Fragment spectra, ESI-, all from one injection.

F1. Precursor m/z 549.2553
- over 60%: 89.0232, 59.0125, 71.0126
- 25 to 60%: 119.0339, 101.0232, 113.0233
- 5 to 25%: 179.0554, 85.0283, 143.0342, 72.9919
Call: Tentative composition C25H41O13-. The call may need more than this one scan. CE 27.5.

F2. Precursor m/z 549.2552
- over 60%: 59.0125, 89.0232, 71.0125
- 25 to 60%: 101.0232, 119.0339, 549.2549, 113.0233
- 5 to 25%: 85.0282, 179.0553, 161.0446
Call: Tentative composition C25H41O13-. The call may need more than this one scan. CE 27.5.

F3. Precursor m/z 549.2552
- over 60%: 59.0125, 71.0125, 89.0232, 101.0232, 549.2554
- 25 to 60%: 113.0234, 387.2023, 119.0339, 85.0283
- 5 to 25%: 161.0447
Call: Tentative composition C25H41O13-. The call may need more than this one scan. CE 27.5.

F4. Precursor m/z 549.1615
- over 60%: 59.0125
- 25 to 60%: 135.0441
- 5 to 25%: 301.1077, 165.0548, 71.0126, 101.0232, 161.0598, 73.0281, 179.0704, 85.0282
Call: C26H29O13-; most likely C26H30O13 as [M-H]-. No structure assigned. CE 27.5.

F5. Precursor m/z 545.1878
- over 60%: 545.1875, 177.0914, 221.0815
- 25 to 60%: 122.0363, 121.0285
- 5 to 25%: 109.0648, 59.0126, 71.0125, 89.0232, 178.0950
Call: Losses from the precursor: C12H20O10 to 221.0815. Small ions: 122.0363 C5H4N3O-. No confident formula. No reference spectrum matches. CE 27.5.

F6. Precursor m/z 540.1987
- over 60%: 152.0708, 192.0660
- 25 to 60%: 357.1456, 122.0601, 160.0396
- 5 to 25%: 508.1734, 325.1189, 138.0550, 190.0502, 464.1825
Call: Losses from the precursor: CH4O to 508.1734. No confident formula. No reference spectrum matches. CE 27.5.

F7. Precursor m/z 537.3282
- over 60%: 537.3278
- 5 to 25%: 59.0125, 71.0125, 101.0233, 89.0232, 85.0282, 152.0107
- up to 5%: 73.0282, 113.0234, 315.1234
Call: Tentative formulas, best first: C27H45N4O7- (score 0.10, explains 91%). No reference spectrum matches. CE 27.5.

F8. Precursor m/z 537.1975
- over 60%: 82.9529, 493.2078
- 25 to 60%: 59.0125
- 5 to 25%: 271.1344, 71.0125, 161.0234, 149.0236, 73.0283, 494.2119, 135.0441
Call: Losses from the precursor: CO2 to 493.2078. No confident formula. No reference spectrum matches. CE 27.5.

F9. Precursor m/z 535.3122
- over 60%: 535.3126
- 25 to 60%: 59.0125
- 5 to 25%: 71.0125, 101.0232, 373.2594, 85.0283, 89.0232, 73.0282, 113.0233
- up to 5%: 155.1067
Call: Losses from the precursor: C6H10O5 to 373.2594. No confident formula. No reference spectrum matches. CE 27.5.

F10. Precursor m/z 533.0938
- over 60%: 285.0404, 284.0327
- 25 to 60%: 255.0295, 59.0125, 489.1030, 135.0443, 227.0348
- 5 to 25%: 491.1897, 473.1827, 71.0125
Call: C24H21O14-; most likely C24H22O14 as [M-H]-. No structure assigned. Likely class: Flavonoids. CE 27.5.
Ranked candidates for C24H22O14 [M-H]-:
0.19 UNII-Y21Y84KXUM, O=C(O)CC(=O)OCC1OC(Oc2c(-c3ccc(O)cc3)oc3cc(O)cc(O)c3c2=O)C(O)C(O)C1O
0.81 other
Assigned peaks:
m/z 285.0404 C15H9O6-
m/z 284.0327 C15H8O6-•
m/z 227.0348 C13H7O4-

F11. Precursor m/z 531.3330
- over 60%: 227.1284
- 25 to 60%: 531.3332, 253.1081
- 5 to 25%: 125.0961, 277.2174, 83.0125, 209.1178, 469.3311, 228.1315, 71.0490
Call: C31H47O7-; most likely C31H48O7 as [M-H]-. No structure assigned. CE 27.5.
Assigned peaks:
m/z 531.3332 precursor
m/z 277.2174 C18H29O2-
m/z 253.1081 C13H17O5-
m/z 227.1284 C12H19O4-
m/z 209.1178 C12H17O3-

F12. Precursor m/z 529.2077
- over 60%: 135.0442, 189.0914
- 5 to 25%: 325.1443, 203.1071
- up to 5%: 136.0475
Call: Tentative composition C28H33O10-. The call may need more than this one scan. CE 27.5.

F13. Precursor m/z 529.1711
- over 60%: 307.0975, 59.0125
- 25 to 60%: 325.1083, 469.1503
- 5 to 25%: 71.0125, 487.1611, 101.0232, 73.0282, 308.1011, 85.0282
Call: Losses from the precursor: C2H2O to 487.1611, C2H4O2 to 469.1503. No confident formula. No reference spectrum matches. CE 27.5.

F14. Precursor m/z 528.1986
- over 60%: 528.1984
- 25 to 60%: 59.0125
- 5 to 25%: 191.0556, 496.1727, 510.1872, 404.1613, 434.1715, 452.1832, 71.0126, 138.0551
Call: Tentative composition C26H30N3O9-. CE 27.5.
Assigned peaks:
m/z 528.1984 precursor
m/z 496.1727 C25H26N3O8- (loss of CH4O)
m/z 452.1832 C24H26N3O6- (loss of C2H4O3)
m/z 434.1715 C24H24N3O5- (loss of C2H6O4)
m/z 404.1613 C23H22N3O4-
m/z 191.0556 C7H11O6-

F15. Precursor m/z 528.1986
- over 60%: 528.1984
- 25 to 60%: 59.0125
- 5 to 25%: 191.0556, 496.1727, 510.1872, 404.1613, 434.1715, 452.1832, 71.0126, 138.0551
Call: Tentative composition C26H30N3O9-. CE 27.5.
Assigned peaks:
m/z 528.1984 precursor
m/z 496.1727 C25H26N3O8- (loss of CH4O)
m/z 452.1832 C24H26N3O6- (loss of C2H4O3)
m/z 434.1715 C24H24N3O5- (loss of C2H6O4)
m/z 404.1613 C23H22N3O4-
m/z 191.0556 C7H11O6-

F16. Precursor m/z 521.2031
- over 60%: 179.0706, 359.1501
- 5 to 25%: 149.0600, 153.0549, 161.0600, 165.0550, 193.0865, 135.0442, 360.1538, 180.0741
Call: C26H33O11-; most likely C26H34O11 as [M-H]-. No structure assigned. CE 27.5.

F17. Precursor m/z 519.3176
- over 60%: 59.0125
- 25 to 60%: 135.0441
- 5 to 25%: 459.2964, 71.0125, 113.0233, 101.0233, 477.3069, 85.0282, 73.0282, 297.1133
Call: The ion is C26H47O10-. CE 27.5.

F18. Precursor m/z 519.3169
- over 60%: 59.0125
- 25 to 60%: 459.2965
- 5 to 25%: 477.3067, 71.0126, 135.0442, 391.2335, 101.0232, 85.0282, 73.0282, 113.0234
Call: The ion is C26H47O10-. CE 27.5.

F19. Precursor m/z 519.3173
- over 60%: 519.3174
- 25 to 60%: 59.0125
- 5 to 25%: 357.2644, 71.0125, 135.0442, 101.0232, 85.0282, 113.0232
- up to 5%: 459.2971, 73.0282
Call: Losses from the precursor: C2H4O2 to 459.2971, C6H10O5 to 357.2644. Tentative formulas, best first: C27H43N4O6- (score 0.09, explains 97%). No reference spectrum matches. CE 27.5.

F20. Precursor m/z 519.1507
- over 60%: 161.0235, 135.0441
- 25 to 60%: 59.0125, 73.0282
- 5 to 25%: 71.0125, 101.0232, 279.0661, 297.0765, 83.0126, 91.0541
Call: C25H27O12-; most likely C25H28O12 as [M-H]-. No structure assigned. CE 27.5.

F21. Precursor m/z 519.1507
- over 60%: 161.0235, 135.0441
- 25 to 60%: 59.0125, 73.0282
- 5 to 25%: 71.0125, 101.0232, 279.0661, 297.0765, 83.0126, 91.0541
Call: C25H27O12-; most likely C25H28O12 as [M-H]-. No structure assigned. CE 27.5.

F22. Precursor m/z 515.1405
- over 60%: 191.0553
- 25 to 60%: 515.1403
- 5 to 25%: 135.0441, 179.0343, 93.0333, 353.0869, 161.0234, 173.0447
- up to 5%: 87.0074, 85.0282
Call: Tentative composition C22H27O14-. The call may need more than this one scan. CE 27.5.

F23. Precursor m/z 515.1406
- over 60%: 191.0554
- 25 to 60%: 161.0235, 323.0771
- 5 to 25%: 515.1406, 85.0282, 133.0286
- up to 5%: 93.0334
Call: Tentative composition C22H27O14-. The call may need more than this one scan. CE 27.5.
Assigned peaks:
m/z 515.1406 precursor
m/z 323.0771 C15H15O8-
m/z 191.0554 C7H11O6-

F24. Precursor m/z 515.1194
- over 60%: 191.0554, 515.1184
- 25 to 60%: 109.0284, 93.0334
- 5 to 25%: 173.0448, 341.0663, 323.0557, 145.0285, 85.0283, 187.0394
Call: Tentative composition C25H23O12-. The call may need more than this one scan. CE 27.5.

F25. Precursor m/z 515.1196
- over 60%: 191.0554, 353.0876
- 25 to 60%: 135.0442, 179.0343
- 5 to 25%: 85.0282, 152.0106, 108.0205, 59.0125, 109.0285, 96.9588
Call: Tentatively 3,4-di-O-caffeoylquinic acid, O=C(C=Cc1ccc(O)c(O)c1)OC1CC(O)(C(=O)O)CC(O)C1OC(=O)C=Cc1ccc(O)c(O)c1 (C25H24O12, [M-H]-). The call may need more than this one scan. CE 27.5.
Ranked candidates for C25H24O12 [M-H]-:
0.53 3,4-di-O-caffeoylquinic acid, O=C(C=Cc1ccc(O)c(O)c1)OC1CC(O)(C(=O)O)CC(O)C1OC(=O)C=Cc1ccc(O)c(O)c1
0.04 Isochlorogenic acid A, O=C(C=Cc1ccc(O)c(O)c1)OC1CC(O)(C(=O)O)CC(OC(=O)C=Cc2ccc(O)c(O)c2)C1O
0.43 other
Assigned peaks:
m/z 353.0876 C16H17O9-
m/z 191.0554 C7H11O6-

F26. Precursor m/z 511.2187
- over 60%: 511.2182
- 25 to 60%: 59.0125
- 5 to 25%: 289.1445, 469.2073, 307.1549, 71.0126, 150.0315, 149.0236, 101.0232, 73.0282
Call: Small ions: 150.0315 C6H4N3O2-. No confident formula. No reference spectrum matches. CE 27.5.

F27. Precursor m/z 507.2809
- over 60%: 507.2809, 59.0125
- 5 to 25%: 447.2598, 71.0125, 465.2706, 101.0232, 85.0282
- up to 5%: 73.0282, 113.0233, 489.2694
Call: Losses from the precursor: C2H2O to 465.2706, C2H4O2 to 447.2598. No confident formula. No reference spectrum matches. CE 27.5.

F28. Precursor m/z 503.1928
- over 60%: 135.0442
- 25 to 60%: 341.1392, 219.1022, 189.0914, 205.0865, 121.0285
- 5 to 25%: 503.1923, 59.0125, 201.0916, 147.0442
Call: C26H31O10-; most likely C26H32O10 as [M-H]-. No structure assigned. CE 27.5.
Assigned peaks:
m/z 503.1923 precursor
m/z 341.1392 C20H21O5-
m/z 219.1022 C13H15O3-
m/z 205.0865 C12H13O3-
m/z 201.0916 C13H13O2-
m/z 189.0914 C12H13O2-

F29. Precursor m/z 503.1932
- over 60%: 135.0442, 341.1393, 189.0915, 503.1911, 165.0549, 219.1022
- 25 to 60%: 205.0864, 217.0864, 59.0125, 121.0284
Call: C26H31O10-; most likely C26H32O10 as [M-H]-. No structure assigned. CE 27.5.
Assigned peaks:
m/z 503.1911 precursor
m/z 341.1393 C20H21O5-
m/z 219.1022 C13H15O3-
m/z 217.0864 C13H13O3-
m/z 205.0864 C12H13O3-
m/z 189.0915 C12H13O2-

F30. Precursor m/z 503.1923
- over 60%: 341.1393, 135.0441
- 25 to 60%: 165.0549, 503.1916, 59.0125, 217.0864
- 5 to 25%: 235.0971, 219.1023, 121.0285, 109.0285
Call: C26H31O10-; most likely C26H32O10 as [M-H]-. No structure assigned. CE 27.5.

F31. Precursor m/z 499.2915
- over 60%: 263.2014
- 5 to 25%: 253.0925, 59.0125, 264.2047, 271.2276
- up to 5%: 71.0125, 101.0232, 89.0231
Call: C26H43O9-; most likely C26H44O9 as [M-H]-. No structure assigned. CE 27.5.
Assigned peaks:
m/z 271.2276 C16H31O3-
m/z 263.2014 C17H27O2-
m/z 253.0925 C9H17O8-

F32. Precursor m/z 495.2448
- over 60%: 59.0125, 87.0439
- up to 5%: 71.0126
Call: The ion is C22H39O12-. CE 27.5.

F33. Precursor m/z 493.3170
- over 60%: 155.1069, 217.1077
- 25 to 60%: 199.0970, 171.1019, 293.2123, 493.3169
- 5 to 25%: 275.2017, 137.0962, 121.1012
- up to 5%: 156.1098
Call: The ion is C28H45O7-. CE 27.5.
Assigned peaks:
m/z 493.3169 precursor
m/z 293.2123 C18H29O3-
m/z 275.2017 C18H27O2-
m/z 217.1077 C10H17O5-
m/z 199.0970 C10H15O4-

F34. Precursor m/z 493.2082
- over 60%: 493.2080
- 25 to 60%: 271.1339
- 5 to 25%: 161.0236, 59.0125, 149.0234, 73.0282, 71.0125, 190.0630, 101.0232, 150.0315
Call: Small ions: 150.0315 C6H4N3O2-. No confident formula. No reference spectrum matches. CE 27.5.

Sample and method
Study organism: Morus alba
MS platform: Q Exactive
Study: Reference metabolome of Morus alba, several tissues, redundant spectra removed
